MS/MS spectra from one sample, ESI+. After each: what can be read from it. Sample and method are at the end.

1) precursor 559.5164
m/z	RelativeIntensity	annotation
282.2799	1000	C18H36NO+
283.2821	132
283.2838	308
310.3107	513	C20H40NO+
384.1431	68
429.2933	49
471.3418	168
472.3441	31
485.3573	40
491.3286	22
499.3716	150
543.3862	20
Tentative composition C34H68N2NaO2+. This ion alone may not settle the call. Confidence 0.75. RT 601 s.

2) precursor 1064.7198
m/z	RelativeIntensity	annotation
384.2734	13
455.2855	55
480.3493	11
497.3574	51
522.3627	9
550.3598	7
568.3674	26
592.4313	41
681.4537	44
699.4652	448
707.4548	8
723.5262	33
725.4726	27
806.5286	25	C42H72N5O10+
820.5453	16
823.5269	13
824.5310	26
837.6158	8
839.5504	9
905.6364	24
919.6090	46
933.6263	45
951.6385	91
1015.7089	7
1022.7139	7
1037.6930	16
1046.7083	152	C55H96N7O12+ loss of H2O
1064.7198	1000	C55H98N7O13+ precursor
Likely formula C55H97N7O13 ([M+H]+, ion C55H98N7O13+). Class: Peptidomimetics. Confidence 0.77. RT 575 s.

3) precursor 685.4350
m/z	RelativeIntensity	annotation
495.2663	885
513.3885	10
551.6287	9
552.3320	105	C32H50NaO4P+•
608.3953	89	C36H58NaO4P+•
659.5682	46
664.4580	26
685.4370	1000	C42H63NaO4P+ precursor
[M+Na]+ of C42H63O4P; a weak lead is Tris(2,4-di-tert-butylphenyl)phosphate, CC(C)(C)c1ccc(OP(=O)(Oc2ccc(C(C)(C)C)cc2C(C)(C)C)Oc2ccc(C(C)(C)C)cc2C(C)(C)C)c(C(C)(C)C)c1 or something close to it. Confidence 0.70. RT 605 s.
Possible structures for C42H63O4P [M+Na]+ (probability): Tris(2,4-di-tert-butylphenyl)phosphate, CC(C)(C)c1ccc(OP(=O)(Oc2ccc(C(C)(C)C)cc2C(C)(C)C)Oc2ccc(C(C)(C)C)cc2C(C)(C)C)c(C(C)(C)C)c1 (0.27); something else (0.73)

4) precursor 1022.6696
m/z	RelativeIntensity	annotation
370.2587	57
441.2712	106
455.2851	93
483.3425	112
554.3538	76
578.4156	65
582.4110	66
596.4263	163
653.4219	106
667.4375	98
671.4328	666
672.4365	259
673.4397	73
677.4839	48
685.4402	801
695.4960	149
697.4365	47
709.5110	78
792.5123	49	C41H70N5O10+
810.5227	53
863.5813	47
891.5805	56
905.5965	99
923.6049	196	C47H83N6O12+ loss of C5H9NO
937.6196	96	C48H85N6O12+ loss of C4H7NO
1004.6624	352	C52H90N7O12+ loss of H2O
1018.6789	313
1022.6736	1000	C52H92N7O13+ precursor
[M+H]+ of C52H91N7O13; probably Surfactin B, CC(C)CCCCCCCCC1CC(=O)NC(CCC(=O)O)C(=O)NC(CC(C)C)C(=O)NC(CC(C)C)C(=O)NC(C(C)C)C(=O)NC(CC(=O)O)C(=O)NC(CC(C)C)C(=O)NC(CC(C)C)C(=O)O1 or a near isomer. Confidence 0.87. RT 610 s.

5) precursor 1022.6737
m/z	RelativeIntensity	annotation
455.2882	150
469.3282	63
532.4899	77
554.3578	54
572.3691	60	C32H50N3O6+
582.4133	42
606.4429	39
610.4426	60
624.4585	79
647.4209	371
654.4312	45
664.4585	39
671.4286	111
681.4801	78
682.4607	42
686.4400	548
857.6542	276
869.6097	101
909.5861	89	C46H81N6O12+
919.6292	64
933.6283	193	C49H85N6O11+ loss of C3H7NO2
951.6338	37
965.6564	102	C50H89N6O12+ loss of C2H3NO
980.6615	56	C50H90N7O12+ loss of C2H2O
990.6548	189
1004.6696	170	C52H90N7O12+ loss of H2O
1008.6586	1000	C51H90N7O13+ loss of CH2
1022.6763	737	C52H92N7O13+ precursor
[M+H]+ of C52H91N7O13; probably Surfactin B, CC(C)CCCCCCCCC1CC(=O)NC(CCC(=O)O)C(=O)NC(CC(C)C)C(=O)NC(CC(C)C)C(=O)NC(C(C)C)C(=O)NC(CC(=O)O)C(=O)NC(CC(C)C)C(=O)NC(CC(C)C)C(=O)O1 or a near isomer. Class: Peptidomimetics. Confidence 0.74. RT 593 s.
Possible structures for C52H91N7O13 [M+H]+ (probability): Surfactin B, CC(C)CCCCCCCCC1CC(=O)NC(CCC(=O)O)C(=O)NC(CC(C)C)C(=O)NC(CC(C)C)C(=O)NC(C(C)C)C(=O)NC(CC(=O)O)C(=O)NC(CC(C)C)C(=O)NC(CC(C)C)C(=O)O1 (0.08); Surfactin, CCCCCCCCCCCC1CC(=O)NC(CCC(=O)O)C(=O)NC(CC(C)C)C(=O)NC(CC(C)C)C(=O)NC(C(C)C)C(=O)NC(CC(=O)O)C(=O)NC(CC(C)C)C(=O)NC(CC(C)C)C(=O)O1 (0.03); something else (0.89)

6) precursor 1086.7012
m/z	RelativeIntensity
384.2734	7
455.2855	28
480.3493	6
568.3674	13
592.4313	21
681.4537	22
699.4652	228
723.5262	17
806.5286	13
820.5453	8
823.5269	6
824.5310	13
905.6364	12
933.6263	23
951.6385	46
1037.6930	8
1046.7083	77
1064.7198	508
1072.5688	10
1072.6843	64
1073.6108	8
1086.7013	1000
Tentative composition C55H97N7NaO13+. This ion alone may not settle the call. RT 575 s.

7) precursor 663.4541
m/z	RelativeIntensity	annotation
307.3137	30
439.2033	1000	C26H32O4P+
441.2094	24
441.2143	18
475.2855	22
498.2764	41
538.6055	19
546.3490	30
552.6327	15
565.2736	18
613.5646	363
621.4911	18
631.5430	115
651.3996	22
659.5695	265
660.5670	66
Likely formula C42H63O4P ([M+H]+, ion C42H64O4P+). This scan alone may not settle the call. Confidence 0.75. RT 601 s.
Possible structures for C42H63O4P [M+H]+ (probability): Tris(2,4-di-tert-butylphenyl)phosphate, CC(C)(C)c1ccc(OP(=O)(Oc2ccc(C(C)(C)C)cc2C(C)(C)C)Oc2ccc(C(C)(C)C)cc2C(C)(C)C)c(C(C)(C)C)c1 (0.14); something else (0.86)

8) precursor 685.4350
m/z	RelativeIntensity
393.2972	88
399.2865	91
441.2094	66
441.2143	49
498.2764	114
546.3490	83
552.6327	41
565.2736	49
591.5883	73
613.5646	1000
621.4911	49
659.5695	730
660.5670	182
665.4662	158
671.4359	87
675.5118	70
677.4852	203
Tentative composition C42H63NaO4P+. This scan alone may not settle the call. Much of the strong signal is not assigned to this ion. RT 601 s.

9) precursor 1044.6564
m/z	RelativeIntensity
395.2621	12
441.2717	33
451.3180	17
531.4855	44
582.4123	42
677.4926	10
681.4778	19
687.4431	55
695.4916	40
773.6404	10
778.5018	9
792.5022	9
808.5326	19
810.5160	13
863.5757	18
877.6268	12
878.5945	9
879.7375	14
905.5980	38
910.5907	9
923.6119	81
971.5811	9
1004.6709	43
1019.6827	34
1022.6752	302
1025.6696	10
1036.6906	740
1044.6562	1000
Likely formula C52H91N7O13 ([M+Na]+, ion C52H91N7NaO13+). Much of the strong signal is not assigned to this ion. RT 601 s.

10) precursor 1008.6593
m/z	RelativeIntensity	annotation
301.2117	66	C15H29N2O4+
369.1993	17
455.2882	50
469.3282	21
532.4899	26
554.3578	18
572.3691	20
579.4334	43
582.4133	14
606.4429	13
610.4426	20
637.3923	14
647.4209	124
654.4312	15
664.4585	13
671.4336	1000
681.4801	26
682.4607	14
686.4400	184
857.6542	92
869.6097	34
877.5923	13
891.6052	14
909.5861	30
980.6615	19
990.6548	63
1004.6696	57
1008.6586	335	C51H90N7O13+ precursor
Likely formula C51H89N7O13 ([M+H]+, ion C51H90N7O13+). Confidence 0.81. RT 593 s.
Possible structures for C51H89N7O13 [M+H]+ (probability): Surfactin A, CC(C)CCCCCCCC1CC(=O)NC(CCC(=O)O)C(=O)NC(CC(C)C)C(=O)NC(CC(C)C)C(=O)NC(C(C)C)C(=O)NC(CC(=O)O)C(=O)NC(CC(C)C)C(=O)NC(CC(C)C)C(=O)O1 (0.21); CCC(C)CCCCCCC1CC(=O)NC(CCC(=O)O)C(=O)NC(CC(C)C)C(=O)NC(CC(C)C)C(=O)NC(C(C)C)C(=O)NC(CC(=O)O)C(=O)NC(CC(C)C)C(=O)NC(CC(C)C)C(=O)O1 (0.07); CC(C)CCCCCCCCC1CC(=O)NC(CCC(=O)O)C(=O)NC(CC(C)C)C(=O)NC(CC(C)C)C(=O)NC(C(C)C)C(=O)NC(CC(=O)O)C(=O)NC(CC(C)C)C(=O)NC(C(C)C)C(=O)O1 (0.03); something else (0.69)

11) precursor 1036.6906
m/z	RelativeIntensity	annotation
395.2621	16
531.4855	60
551.5064	16
582.4123	57
586.3912	24
677.4926	14
681.4778	26
687.4431	74
695.4916	54
699.4674	210
792.5022	12
810.5160	17	C36H72N7O13+
822.5995	9
829.7244	17
878.5945	12
882.7655	12
892.5521	11
901.7275	18
905.5980	51
909.7935	8
910.5907	12
923.6119	109	C52H83N4O10+
933.6275	9
986.6438	8
1019.6827	46	C53H93N7O12+•
1022.6752	407	C52H92N7O13+ loss of CH2
1025.6696	13
1036.6906	1000	C53H94N7O13+ precursor
Likely formula C53H93N7O13 ([M+H]+, ion C53H94N7O13+). Confidence 0.74. RT 601 s.

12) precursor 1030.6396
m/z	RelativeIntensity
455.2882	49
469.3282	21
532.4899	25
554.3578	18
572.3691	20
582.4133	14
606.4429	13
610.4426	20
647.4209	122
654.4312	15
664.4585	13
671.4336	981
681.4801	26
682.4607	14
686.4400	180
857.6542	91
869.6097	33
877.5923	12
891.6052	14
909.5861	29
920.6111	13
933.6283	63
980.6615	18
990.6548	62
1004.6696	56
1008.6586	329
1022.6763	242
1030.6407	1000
[M+Na]+ of C51H89N7O13; a weak lead is CC(C)CCCCCCCCC1CC(=O)NC(CCC(=O)O)C(=O)NC(CC(C)C)C(=O)NC(CC(C)C)C(=O)NC(C(C)C)C(=O)NC(CC(=O)O)C(=O)NC(CC(C)C)C(=O)NC(C(C)C)C(=O)O1 or something close to it. This ion alone may not settle the call. Confidence 0.52. RT 592 s.

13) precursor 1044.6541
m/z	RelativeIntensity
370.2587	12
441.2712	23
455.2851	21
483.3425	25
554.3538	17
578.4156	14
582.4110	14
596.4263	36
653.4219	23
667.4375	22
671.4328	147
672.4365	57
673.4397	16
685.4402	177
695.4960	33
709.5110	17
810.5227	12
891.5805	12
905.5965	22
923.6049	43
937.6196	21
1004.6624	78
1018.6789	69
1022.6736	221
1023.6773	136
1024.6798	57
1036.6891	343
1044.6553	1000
Tentative composition C52H91N7NaO13+. RT 610 s.

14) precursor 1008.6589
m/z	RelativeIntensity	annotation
427.2514	50
531.4866	305
559.5165	627
573.5335	37
574.5367	52
657.4172	416
681.4848	83	C41H65N2O6+
682.4486	39
801.6934	62
814.6965	48
855.7382	56
873.4888	25
880.7536	28
893.7091	28
903.7388	25
905.7405	30
935.6532	27
941.6419	25
966.6621	25
972.5987	34
980.6717	34
990.6351	118
992.6594	29
993.6203	32
998.6701	29
1008.6575	1000	C51H90N7O13+ precursor
Tentative composition C51H90N7O13+. Confidence 0.57. RT 604 s.

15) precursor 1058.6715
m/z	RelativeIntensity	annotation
531.4855	28
551.5064	8
586.3912	11
677.4926	6
681.4778	12
687.4431	34
695.4916	25
699.4674	97
810.5160	8
829.7244	8
901.7275	8
905.5980	24
923.6119	50
1022.6752	188
1036.6906	461
1039.7015	8
1044.6562	623	C52H91N7NaO13+ loss of CH2
1048.6444	8
1058.6714	1000	C53H93N7NaO13+ precursor
Likely formula C53H93N7O13 ([M+Na]+, ion C53H93N7NaO13+). Confidence 0.79. RT 601 s.
Possible structures for C53H93N7O13 [M+Na]+ (probability): Surfactin C, CC(C)CCCCCCCCCC1CC(O)=NC(CCC(=O)O)C(O)=NC(CC(C)C)C(O)=NC(CC(C)C)C(O)=NC(C(C)C)C(O)=NC(CC(=O)O)C(O)=NC(CC(C)C)C(O)=NC(CC(C)C)C(=O)O1 (0.09); CC(C)CCCCCCCCCCC1OC(=O)C(CC(C)C)NC(=O)C(CC(C)C)NC(=O)C(CC(=O)O)NC(=O)C(C(C)C)NC(=O)C(CC(C)C)NC(=O)C(CC(C)C)NC(=O)C(CCC(=O)O)NC1=O (0.04); CCC(C)CCCCCCC1CC(=O)NC(CCC(=O)OC)C(=O)NC(CC(C)C)C(=O)NC(CC(C)C)C(=O)NC(C(C)C)C(=O)NC(CC(=O)OC)C(=O)NC(CC(C)C)C(=O)NC(CC(C)C)C(=O)O1 (0.04); CCC(C)CCCCCCCCC1CC(O)=NC(CCC(=O)O)C(O)=NC(CC(C)C)C(O)=NC(CC(C)C)C(O)=NC(C(C)C)C(O)=NC(CC(=O)O)C(O)=NC(CC(C)C)C(O)=NC(CC(C)C)C(=O)O1 (0.03); something else (0.80)

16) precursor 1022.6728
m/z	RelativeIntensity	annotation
395.2621	40
441.2717	110
451.3180	56
455.2874	73
531.4855	147
582.4123	139
677.4926	34
681.4778	63
687.4431	182
695.4916	134
773.6404	33
778.5018	30	C38H72N3O13+
792.5022	30	C42H70N3O11+
808.5326	62	C43H74N3O11+
810.5160	42	C36H72N7O13+
863.5757	61
877.6268	39
878.5945	30
879.7375	45
882.7655	30
902.7177	34
905.5980	126
910.5907	30
923.6119	268
971.5811	31
1004.6709	143
1019.6827	112
1022.6752	1000	C52H92N7O13+ precursor
[M+H]+ of C52H91N7O13; a weak lead is Surfactin, CCCCCCCCCCCC1CC(=O)NC(CCC(=O)O)C(=O)NC(CC(C)C)C(=O)NC(CC(C)C)C(=O)NC(C(C)C)C(=O)NC(CC(=O)O)C(=O)NC(CC(C)C)C(=O)NC(CC(C)C)C(=O)O1 or something close to it. Confidence 0.57. RT 601 s.

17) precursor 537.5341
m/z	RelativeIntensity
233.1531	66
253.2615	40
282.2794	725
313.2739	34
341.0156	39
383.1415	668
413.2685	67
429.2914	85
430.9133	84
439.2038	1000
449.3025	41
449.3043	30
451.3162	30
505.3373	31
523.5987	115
Tentative composition C34H69N2O2+. This scan alone may not settle the call. Much of the strong signal is not assigned to this ion. RT 605 s.

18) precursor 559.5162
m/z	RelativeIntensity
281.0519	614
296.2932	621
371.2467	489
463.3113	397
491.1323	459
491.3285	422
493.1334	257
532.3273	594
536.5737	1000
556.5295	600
Tentative composition C34H68N2NaO2+. This ion alone may not settle the call. Much of the strong signal is not assigned to this ion. RT 591 s.

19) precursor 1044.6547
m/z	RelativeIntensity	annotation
406.3291	48
437.1863	20
455.2882	49
455.3339	11
469.3282	21
554.3578	18
560.5208	67
568.3640	12
606.4429	13
610.4426	20
624.4585	26
647.4209	122
664.4585	13
671.4286	37
679.4645	11
686.4400	180
838.5556	11
857.6542	91
919.6292	21
933.6283	63
951.6338	12
965.6564	34
980.6615	18
1004.6696	56	C52H90N7O12+ loss of HNaO
1022.6763	242
1030.6407	1000	C51H89N7NaO13+ loss of CH2
1033.7034	45
1044.6561	665	C52H91N7NaO13+ precursor
Tentative composition C52H91N7NaO13+. This scan alone may not settle the call. Confidence 0.74. RT 593 s.

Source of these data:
Organism or sample type: Bacillus
Mass spectrometer: Waters Vion IMS QTof
Study design: Fermentation broths of 20 Bacillus strains were tested for antibacterial activity against a highly lethal Vibrio strain. Strains fall into two phylogenetic groups (B1 and B2), with B2 showing stronger inhibition. Metabolomics with PCA and OPLS-DA was used to find biomarkers of the active group.
Sample: material: fermentation broth supernatant; strain: Bacillus phylogenetic group B2; extract: ethyl acetate; chromatography: Reversed phase; ACQUITY UPLC BEH C18 (50 x 2.1mm,1.7um)
Project: Metabolomics and Molecular Networking-Guided Screening of Bacillus-Derived Bioactive Compounds Against a Highly Lethal Vibrio Species
Accession: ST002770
